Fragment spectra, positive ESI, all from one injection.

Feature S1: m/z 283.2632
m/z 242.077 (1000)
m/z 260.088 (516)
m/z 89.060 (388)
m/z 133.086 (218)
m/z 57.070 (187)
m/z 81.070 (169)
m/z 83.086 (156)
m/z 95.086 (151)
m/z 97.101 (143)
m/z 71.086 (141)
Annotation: Ion formula C18H35O2+; adduct and structure open. Retention time: 4.7 min.

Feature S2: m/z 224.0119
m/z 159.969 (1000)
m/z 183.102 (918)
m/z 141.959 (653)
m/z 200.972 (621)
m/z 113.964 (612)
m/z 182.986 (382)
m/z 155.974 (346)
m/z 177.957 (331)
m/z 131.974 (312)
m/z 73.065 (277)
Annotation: Probably not a sample metabolite as such: iron adduct ion, FeC7H10N3O2+. Retention time: 4.7 min.

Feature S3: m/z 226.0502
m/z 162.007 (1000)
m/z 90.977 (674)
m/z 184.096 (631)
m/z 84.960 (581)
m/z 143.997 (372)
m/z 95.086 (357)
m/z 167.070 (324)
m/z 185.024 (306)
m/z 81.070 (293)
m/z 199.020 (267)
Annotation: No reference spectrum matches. No confident formula. Retention time: 4.8 min.

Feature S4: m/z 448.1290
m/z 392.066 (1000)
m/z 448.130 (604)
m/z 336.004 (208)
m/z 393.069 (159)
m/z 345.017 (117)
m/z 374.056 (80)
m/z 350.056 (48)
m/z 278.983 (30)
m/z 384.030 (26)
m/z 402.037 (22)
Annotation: Likely metal adduct ion. Retention time: 4.7 min.

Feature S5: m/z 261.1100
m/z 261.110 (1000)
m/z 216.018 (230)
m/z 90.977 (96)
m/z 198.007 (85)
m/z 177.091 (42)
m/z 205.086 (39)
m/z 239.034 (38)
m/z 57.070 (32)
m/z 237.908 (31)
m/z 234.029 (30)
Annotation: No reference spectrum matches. No confident formula. Low-mass fragments fit 57.070 C4H9+. Retention time: 4.6 min.

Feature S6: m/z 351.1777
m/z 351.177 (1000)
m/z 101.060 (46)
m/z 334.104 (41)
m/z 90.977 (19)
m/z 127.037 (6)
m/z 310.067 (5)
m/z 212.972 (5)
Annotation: Tentative composition C17H28NaO6+. Another ion of the same compound would help confirm this. Retention time: 4.5 min.

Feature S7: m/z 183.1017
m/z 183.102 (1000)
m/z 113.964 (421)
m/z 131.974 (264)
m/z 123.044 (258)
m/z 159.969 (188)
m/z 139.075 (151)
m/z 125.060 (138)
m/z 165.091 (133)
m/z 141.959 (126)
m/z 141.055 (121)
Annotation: Ion C10H15O3+, likely [M+H]+ of C10H14O3; structure open. Retention time: 4.8 min.

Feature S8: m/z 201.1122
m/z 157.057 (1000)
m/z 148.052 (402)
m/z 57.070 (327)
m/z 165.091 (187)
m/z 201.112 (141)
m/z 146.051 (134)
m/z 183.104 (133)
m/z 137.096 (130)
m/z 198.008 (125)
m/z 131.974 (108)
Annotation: Ion C10H17O4+, likely [M+H]+ of C10H16O4; structure open. Retention time: 4.6 min.

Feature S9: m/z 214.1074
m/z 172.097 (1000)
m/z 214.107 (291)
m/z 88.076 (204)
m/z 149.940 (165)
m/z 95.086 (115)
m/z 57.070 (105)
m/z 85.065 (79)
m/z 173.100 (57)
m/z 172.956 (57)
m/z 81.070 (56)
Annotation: Ion C10H16NO4+, likely [M+H]+ of C10H15NO4; structure open. Retention time: 4.8 min.

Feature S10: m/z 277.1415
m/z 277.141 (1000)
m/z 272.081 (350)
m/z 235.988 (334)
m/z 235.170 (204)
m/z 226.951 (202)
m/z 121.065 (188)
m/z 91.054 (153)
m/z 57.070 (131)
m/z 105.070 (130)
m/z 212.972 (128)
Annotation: Tentative composition C14H22NaO4+. Another ion of the same compound would help confirm this. Retention time: 4.8 min.

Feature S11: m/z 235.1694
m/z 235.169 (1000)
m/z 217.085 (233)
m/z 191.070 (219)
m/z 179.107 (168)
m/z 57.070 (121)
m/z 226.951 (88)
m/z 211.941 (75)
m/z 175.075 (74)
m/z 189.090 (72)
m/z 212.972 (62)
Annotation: Tentative composition C15H23O2+. Retention time: 4.6 min.

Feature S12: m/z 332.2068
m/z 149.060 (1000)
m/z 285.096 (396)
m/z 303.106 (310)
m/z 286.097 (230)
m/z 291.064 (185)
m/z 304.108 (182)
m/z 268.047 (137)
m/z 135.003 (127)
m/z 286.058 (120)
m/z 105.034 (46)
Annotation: Tentative composition C16H30NO6+. This scan alone may not settle the call. Some main peaks are unassigned, so the spectrum may be mixed. Retention time: 4.5 min.

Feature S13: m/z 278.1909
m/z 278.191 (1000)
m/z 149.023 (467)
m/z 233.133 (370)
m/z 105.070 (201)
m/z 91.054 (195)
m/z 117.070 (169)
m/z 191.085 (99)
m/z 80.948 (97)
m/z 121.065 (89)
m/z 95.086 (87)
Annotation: Ion formula C20H24N+; adduct and structure open. Class: Dibenzocycloheptenes. Retention time: 4.8 min.

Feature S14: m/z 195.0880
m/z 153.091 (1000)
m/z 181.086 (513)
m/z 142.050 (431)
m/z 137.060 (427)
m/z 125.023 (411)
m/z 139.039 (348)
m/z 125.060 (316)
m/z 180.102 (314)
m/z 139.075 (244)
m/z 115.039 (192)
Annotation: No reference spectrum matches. No confident formula. Low-mass fragments fit 142.050 C6H8NO3+, 139.039 C7H7O3+, 125.060 C7H9O2+, 125.023 C6H5O3+. Retention time: 4.8 min.

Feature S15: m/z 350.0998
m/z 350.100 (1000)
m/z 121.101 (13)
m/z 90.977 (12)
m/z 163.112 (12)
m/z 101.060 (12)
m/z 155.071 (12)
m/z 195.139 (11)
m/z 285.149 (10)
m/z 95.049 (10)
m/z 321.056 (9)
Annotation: Ion formula C18H17NNaO5+; adduct and structure open. Another ion of the same compound would help confirm this. Retention time: 4.5 min.

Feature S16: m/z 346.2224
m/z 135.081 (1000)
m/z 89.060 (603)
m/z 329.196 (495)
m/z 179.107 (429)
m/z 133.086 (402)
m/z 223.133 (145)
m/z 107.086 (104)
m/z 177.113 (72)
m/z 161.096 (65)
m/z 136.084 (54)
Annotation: Tentatively Cc1ccc(OCCOCCOCCOCCOCCO)cc1 or a related isomer (C17H28O6, [M+NH4]+). Retention time: 4.5 min.
Candidates for C17H28O6 [M+NH4]+, with the chance of each: Cc1ccc(OCCOCCOCCOCCOCCO)cc1: 0.33; Cc1cccc(OCCOCCOCCOCCOCCO)c1 (in silico): 0.04; Cc1ccccc1OCCOCCOCCOCCOCCO (in silico): 0.03; something else: 0.60

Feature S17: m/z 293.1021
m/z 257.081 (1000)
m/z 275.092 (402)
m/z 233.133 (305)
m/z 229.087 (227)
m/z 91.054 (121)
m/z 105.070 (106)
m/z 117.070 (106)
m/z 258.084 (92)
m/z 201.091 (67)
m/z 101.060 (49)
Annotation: [M+H]+ of C15H16O6, probably Altenuene, COc1cc(O)c2c(c1)C1=CC(O)C(O)CC1(C)OC2=O. Retention time: 4.7 min.
Candidates for C15H16O6 [M+H]+, with the chance of each: Altenuene, COc1cc(O)c2c(c1)C1=CC(O)C(O)CC1(C)OC2=O: 0.89; something else: 0.11

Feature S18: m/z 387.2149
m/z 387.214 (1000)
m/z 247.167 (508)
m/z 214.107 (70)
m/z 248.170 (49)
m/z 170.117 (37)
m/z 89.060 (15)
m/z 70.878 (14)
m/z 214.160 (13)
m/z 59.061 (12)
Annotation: Ion C21H32NaO5+, likely [M+Na]+ of C21H32O5; structure open. This scan alone may not settle the call. Retention time: 4.5 min.
Candidates for C21H32O5 [M+Na]+, with the chance of each: Talarolutin B, CC1CC(=O)C2=C(O1)OC1(C)CCC3C(C)(C)C(O)CC(O)C3(C)C1C2: 0.17; Tricycloalternarene E, CC(CO)CCCC(C)C1=CCC2(C)OC3=C(CC12O)C(=O)C(O)CC3: 0.04; Tricycloalternarene 6b, CC(CCC(O)C(C)(C)O)C1=CCC2(C)OC3=C(CC12)C(=O)C(O)CC3: 0.03; Tricycloalternarene 6a, CC(CCC(O)C(C)(C)O)C1=CCC2(C)OC3=C(CC12)C(=O)CCC3O: 0.03; something else: 0.73

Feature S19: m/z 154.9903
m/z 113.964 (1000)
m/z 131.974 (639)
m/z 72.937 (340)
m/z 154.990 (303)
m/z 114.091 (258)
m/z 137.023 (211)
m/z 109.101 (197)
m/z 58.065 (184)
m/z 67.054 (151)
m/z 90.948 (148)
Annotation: Probably not a sample metabolite as such: iron adduct ion, FeC4H7N2O+. Retention time: 4.8 min.

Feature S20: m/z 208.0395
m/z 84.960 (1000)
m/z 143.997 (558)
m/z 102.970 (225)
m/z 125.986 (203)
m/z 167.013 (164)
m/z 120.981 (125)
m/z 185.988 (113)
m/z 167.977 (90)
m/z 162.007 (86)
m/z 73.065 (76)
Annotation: Probably not a sample metabolite as such: calcium adduct ion, CaC7H10N3O2+. Retention time: 4.6 min.

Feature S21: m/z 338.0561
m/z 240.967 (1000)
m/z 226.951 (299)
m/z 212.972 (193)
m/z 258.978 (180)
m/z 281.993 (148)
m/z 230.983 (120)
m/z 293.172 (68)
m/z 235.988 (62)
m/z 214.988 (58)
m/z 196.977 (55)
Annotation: Likely inorganic or metal-containing ion. Retention time: 4.5 min.

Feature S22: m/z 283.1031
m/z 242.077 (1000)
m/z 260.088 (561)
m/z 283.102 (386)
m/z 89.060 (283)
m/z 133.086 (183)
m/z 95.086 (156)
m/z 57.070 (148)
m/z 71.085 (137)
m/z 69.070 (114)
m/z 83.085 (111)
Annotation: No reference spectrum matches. No confident formula. Low-mass fragments fit 133.086 C6H13O3+, 89.060 C4H9O2+, 71.085 C5H11+, 69.070 C5H9+, 57.070 C4H9+. Retention time: 4.5 min.

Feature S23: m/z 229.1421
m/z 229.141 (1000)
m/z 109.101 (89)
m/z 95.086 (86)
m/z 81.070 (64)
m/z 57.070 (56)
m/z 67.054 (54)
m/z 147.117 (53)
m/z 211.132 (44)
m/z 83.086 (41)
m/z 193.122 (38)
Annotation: Tentative composition C10H22NaO4+. This spectrum alone may not be enough to confirm it. Retention time: 4.7 min.

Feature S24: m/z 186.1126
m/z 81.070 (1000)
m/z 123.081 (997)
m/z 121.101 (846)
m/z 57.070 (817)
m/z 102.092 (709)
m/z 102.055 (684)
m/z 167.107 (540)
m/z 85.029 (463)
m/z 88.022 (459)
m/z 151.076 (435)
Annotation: Ion C9H16NO3+, likely [M+H]+ of C9H15NO3; structure open. Retention time: 4.6 min.
Candidates for C9H15NO3 [M+H]+, with the chance of each: CC(=O)CC(=O)NC(=O)CC(C)C (in silico): 0.07; 2-methyl-N-(3-oxobutanoyl)butanamide, CCC(C)C(=O)NC(=O)CC(C)=O: 0.06; N-(3-oxobutanoyl)pentanamide, CCCCC(=O)NC(=O)CC(C)=O: 0.04; something else: 0.83

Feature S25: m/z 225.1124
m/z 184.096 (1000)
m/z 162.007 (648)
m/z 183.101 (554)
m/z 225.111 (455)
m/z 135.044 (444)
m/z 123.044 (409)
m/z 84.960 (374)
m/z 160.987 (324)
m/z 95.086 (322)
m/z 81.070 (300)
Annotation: Ion C12H17O4+, likely [M+H]+ of C12H16O4; structure open. Retention time: 4.7 min.

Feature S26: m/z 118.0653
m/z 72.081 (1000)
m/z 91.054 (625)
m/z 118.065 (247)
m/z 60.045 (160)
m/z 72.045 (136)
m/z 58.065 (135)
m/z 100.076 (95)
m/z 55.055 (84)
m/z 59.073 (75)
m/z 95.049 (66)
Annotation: Tentative composition C8H8N+. Retention time: 4.5 min.

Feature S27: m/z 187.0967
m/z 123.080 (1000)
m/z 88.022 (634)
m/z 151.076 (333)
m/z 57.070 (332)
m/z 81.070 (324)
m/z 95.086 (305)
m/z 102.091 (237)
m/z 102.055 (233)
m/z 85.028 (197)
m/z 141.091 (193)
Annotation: Ion C9H15O4+, likely [M+H]+ of C9H14O4; structure open. Retention time: 4.8 min.

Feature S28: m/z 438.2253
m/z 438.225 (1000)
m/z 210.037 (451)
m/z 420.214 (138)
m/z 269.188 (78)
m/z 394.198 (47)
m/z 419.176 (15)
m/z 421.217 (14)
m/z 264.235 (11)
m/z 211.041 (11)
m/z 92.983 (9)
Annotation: Ion C24H33NNaO5+, likely [M+Na]+ of C24H33NO5; structure open. Retention time: 4.8 min.

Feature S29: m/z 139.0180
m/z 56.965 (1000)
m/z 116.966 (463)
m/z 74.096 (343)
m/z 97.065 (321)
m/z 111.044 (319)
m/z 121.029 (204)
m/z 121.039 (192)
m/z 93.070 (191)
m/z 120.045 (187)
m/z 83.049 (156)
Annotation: Probably not a sample metabolite as such: calcium adduct ion, CaC4H7N2O+. This scan alone may not settle the call. Retention time: 4.8 min.

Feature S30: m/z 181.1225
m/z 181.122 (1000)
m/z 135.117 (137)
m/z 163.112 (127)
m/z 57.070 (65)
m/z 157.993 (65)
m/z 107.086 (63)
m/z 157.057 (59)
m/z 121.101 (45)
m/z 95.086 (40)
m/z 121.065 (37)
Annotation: [M+H]+ of C11H16O2; best candidate, uncertain: Dihydroactinidiolide, CC1(C)CCCC2(C)OC(=O)C=C12. Retention time: 4.6 min.
Candidates for C11H16O2 [M+H]+, with the chance of each: Dihydroactinidiolide, CC1(C)CCCC2(C)OC(=O)C=C12: 0.58; 5-(but-3-en-1-yl)-3-propylfuran-2(5H)-one, C=CCCC1C=C(CCC)C(=O)O1: 0.11; 7E,10-undecadien-4-olide, C=CCC=CCCC1CCC(=O)O1: 0.08; something else: 0.23

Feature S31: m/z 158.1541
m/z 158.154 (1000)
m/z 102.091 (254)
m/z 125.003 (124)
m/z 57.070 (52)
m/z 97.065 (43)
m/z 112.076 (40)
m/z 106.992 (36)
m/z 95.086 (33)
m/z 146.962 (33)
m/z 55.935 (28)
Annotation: Ion C9H20NO+, likely [M+H]+ of C9H19NO; structure open. Retention time: 4.8 min.

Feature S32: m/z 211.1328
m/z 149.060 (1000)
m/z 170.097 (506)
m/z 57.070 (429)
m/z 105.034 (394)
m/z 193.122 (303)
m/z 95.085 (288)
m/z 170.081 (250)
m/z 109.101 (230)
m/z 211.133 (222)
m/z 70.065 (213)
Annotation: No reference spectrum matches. No confident formula. Losses from the precursor: H2O to 193.122. Low-mass fragments fit 109.101 C8H13+, 95.085 C7H11+, 57.070 C4H9+. Retention time: 4.8 min.

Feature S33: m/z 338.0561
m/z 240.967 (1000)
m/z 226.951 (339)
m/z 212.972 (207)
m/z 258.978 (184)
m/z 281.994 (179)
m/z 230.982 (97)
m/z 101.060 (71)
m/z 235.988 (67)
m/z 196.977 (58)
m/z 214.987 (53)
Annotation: Likely inorganic or metal-containing ion. Retention time: 4.8 min.

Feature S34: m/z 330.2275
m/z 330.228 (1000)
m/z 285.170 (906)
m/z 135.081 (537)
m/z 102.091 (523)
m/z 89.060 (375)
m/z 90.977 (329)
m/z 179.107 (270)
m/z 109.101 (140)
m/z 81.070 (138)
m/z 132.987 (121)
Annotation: Tentative composition C17H32NO5+. Retention time: 4.4 min.

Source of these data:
Acquired on: Q Exactive
Method: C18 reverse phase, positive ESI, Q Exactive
Run type: blank
Data set: Chemical and Genetic Fungal Diversity
